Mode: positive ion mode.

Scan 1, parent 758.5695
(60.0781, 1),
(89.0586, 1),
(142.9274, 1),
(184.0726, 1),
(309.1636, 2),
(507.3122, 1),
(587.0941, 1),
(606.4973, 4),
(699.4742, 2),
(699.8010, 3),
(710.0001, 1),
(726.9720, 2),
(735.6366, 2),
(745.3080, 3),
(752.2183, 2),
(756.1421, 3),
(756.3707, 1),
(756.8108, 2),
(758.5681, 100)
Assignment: Ion formula probably C42H81NO8P+. RT = 15.2 min

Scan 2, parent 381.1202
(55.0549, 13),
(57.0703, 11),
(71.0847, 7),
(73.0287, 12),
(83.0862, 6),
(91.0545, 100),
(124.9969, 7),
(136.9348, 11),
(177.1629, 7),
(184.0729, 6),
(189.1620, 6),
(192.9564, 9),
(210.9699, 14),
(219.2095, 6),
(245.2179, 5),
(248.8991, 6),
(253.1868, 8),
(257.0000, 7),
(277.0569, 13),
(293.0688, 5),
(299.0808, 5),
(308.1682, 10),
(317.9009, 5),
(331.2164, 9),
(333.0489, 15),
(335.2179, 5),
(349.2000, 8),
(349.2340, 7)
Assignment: No confident formula. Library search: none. RT = 15.7 min

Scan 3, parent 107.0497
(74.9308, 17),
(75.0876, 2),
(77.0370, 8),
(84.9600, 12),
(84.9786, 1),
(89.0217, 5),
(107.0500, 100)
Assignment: Ion formula probably C7H7O+. May be an in-source fragment. RT = 15.2 min

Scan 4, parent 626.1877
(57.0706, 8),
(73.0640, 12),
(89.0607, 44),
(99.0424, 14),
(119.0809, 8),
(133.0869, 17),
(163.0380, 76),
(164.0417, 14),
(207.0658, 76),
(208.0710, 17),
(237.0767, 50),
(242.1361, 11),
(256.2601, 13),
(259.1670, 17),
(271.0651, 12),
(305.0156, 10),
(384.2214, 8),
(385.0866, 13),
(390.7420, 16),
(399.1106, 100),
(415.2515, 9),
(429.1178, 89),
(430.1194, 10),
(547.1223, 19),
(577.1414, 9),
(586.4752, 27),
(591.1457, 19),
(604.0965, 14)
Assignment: Ion formula probably C31H32NO13+. A better scan would help confirm this. Estimated probability 0.87. RT = 15.5 min.
Peak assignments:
  57.0706: C4H9+
  73.0640: C4H9O+
  89.0607: C4H9O2+
  133.0869: C6H13O3+
  163.0380: C9H7O3+
  207.0658: C11H11O4+
  237.0767: C12H13O5+
  271.0651: C8H15O10+
  305.0156: C10H9O11+
  429.1178: C22H21O9+
  547.1223: C29H23O11+
  591.1457: C31H27O12+

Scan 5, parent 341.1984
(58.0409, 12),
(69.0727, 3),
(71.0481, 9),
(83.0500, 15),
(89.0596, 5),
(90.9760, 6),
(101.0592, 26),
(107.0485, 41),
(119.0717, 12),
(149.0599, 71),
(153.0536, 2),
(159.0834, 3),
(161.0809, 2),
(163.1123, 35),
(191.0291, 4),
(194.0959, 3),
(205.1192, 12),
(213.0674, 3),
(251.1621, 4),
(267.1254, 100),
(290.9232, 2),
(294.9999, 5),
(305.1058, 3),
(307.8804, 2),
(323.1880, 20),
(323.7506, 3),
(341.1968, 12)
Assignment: Likely formula C18H28O6 ([M+H]+, ion C18H29O6+). Estimated probability 0.98. RT = 14.5 min.
Peak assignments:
  71.0481: C4H7O+
  83.0500: C5H7O+
  89.0596: C4H9O2+
  101.0592: C5H9O2+
  107.0485: C7H7O+
  149.0599: C9H9O2+
  163.1123: C11H15O+
  323.1880: C18H27O5+
  341.1968: precursor
Candidates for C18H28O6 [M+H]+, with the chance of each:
  CC(C)(C)c1cc(CCC(=O)OCC(CO)(CO)CO)ccc1O (in silico): 21%
  none of these: 79%

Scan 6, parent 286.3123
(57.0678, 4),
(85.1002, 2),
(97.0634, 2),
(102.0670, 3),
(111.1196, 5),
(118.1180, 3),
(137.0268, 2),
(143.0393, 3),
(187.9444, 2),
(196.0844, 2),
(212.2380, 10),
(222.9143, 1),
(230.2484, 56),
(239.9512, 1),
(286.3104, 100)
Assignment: Likely formula C18H39NO ([M+H]+, ion C18H40NO+). A better scan would help confirm this. Estimated probability 0.82. RT = 14.4 min.
Peak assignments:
  212.2380: C14H30N+
  230.2484: C14H32NO+
  286.3104: precursor

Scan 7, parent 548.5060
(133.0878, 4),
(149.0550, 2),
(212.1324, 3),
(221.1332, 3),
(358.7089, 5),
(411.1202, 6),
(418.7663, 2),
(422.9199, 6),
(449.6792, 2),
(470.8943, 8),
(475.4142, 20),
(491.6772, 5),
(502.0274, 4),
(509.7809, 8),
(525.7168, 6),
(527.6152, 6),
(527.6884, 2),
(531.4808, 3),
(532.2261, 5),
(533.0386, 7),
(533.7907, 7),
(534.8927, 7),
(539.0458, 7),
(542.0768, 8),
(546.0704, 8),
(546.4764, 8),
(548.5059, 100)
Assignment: Composition C35H66NO3+; not identified further. A better scan would help confirm this. RT = 15.3 min

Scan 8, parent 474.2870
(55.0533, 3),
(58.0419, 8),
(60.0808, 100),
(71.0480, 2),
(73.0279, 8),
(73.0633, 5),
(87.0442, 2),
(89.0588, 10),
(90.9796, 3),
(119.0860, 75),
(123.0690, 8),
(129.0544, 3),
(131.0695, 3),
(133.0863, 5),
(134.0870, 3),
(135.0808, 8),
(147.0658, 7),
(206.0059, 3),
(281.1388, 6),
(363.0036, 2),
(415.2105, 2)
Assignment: Ranked ion formulas (unconfirmed): C27H40NO6+ 0.62. Assuming C27H40NO6+: fragment formulas: 281.1388 C15H21O5+, 147.0658 C6H11O4+, 135.0808 C9H11O+, 119.0860 C9H11+, 73.0279 C3H5O2+, 60.0808 C3H10N+. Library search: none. RT = 14.4 min

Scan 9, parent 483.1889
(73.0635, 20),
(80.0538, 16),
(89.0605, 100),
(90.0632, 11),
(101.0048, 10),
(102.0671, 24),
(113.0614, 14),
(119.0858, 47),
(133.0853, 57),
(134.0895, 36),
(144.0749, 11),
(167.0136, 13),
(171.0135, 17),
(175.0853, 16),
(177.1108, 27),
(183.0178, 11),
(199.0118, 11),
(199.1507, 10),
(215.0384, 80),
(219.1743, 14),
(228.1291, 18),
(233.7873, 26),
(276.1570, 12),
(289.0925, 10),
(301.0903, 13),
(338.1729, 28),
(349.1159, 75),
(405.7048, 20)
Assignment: No confident formula. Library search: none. RT = 14.5 min

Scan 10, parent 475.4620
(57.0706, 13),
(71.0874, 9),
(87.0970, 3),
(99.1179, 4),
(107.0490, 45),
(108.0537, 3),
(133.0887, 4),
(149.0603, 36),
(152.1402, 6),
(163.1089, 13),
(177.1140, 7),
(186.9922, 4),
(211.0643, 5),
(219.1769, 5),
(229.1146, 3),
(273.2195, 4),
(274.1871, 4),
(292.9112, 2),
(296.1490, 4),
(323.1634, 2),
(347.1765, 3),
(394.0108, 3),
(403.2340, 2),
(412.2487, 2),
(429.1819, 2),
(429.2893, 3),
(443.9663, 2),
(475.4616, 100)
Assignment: No confident formula. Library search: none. RT = 15.6 min

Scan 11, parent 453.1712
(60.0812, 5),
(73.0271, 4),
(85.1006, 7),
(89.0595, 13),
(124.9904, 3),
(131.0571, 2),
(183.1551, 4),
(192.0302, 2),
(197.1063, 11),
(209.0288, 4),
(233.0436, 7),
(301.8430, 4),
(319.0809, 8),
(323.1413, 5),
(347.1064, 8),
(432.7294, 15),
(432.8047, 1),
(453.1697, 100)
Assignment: No confident formula. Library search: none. RT = 14.4 min

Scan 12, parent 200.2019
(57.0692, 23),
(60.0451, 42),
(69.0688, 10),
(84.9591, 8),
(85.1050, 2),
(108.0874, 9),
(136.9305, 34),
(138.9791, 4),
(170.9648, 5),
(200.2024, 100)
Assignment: Likely formula C12H25NO ([M+H]+, ion C12H26NO+). A better scan would help confirm this. Estimated probability 0.73. RT = 15.7 min.
Peak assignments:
  57.0692: C4H9+
  60.0451: C2H6NO+
  69.0688: C5H9+
  200.2024: precursor

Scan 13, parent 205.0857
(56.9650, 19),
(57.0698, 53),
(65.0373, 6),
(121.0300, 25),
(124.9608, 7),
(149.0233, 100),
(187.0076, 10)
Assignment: Composition C12H13O3+; not identified further. A better scan would help confirm this. Estimated probability 0.92. RT = 15.7 min.
Peak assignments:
  57.0698: C4H9+
  149.0233: C8H5O3+
Candidates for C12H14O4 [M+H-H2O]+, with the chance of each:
  Monobutyl phthalate, CCCCOC(=O)c1ccccc1C(=O)O: 11%
  none of these: 89%

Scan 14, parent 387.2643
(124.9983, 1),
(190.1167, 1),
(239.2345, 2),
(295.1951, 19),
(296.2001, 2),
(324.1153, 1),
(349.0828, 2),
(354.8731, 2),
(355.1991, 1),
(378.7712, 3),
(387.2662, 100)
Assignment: Ranked ion formulas (unconfirmed): C23H35N2O3+ 0.08. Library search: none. RT = 15.4 min

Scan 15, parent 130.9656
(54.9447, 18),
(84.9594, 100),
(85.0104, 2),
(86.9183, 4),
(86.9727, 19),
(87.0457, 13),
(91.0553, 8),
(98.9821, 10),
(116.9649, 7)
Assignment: Likely inorganic or metal-containing ion. A better scan would help confirm this. Estimated probability 0.58. RT = 15.4 min

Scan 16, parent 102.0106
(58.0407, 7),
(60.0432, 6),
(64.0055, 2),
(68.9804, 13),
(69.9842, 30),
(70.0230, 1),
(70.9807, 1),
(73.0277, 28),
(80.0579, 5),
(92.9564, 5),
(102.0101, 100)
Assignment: Mass differences fit CH4O to 69.9842. No confident formula. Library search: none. RT = 15.0 min

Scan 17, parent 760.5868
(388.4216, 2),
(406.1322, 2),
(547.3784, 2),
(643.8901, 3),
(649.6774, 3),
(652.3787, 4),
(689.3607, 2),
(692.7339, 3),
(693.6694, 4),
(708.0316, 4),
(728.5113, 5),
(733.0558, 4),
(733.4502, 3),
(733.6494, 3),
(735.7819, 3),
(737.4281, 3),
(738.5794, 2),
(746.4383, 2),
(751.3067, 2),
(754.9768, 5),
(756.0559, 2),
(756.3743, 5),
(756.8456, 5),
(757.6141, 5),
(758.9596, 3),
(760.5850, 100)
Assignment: Ion formula probably C42H83NO8P+. RT = 15.3 min

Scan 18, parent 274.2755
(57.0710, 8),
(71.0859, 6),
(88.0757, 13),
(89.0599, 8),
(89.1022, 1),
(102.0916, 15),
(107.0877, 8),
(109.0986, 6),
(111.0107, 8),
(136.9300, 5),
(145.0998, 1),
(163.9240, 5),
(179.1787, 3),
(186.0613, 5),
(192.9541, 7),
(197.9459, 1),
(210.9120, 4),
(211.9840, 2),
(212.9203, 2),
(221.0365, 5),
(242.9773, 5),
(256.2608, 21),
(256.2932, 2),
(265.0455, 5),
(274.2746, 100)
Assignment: Composition C16H36NO2+; not identified further. RT = 15.7 min

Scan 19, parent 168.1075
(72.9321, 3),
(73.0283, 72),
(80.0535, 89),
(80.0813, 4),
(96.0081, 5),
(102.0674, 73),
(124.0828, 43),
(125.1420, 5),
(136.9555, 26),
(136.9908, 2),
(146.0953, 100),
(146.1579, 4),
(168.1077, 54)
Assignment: No confident formula. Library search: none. RT = 14.8 min

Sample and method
Organism: Mus musculus
Mass spectrometer: 6545 Q-TOF LC/MS
Run details: material: bronchoalveolar lavage fluid; health: ARDS (acute respiratory distress syndrome); latitude and longitude as deposited: 40.00 N, 83.02 W; extract: chloroform-methanol-water (1:3:1); treatment: LPS, no vesicle treatment
Title: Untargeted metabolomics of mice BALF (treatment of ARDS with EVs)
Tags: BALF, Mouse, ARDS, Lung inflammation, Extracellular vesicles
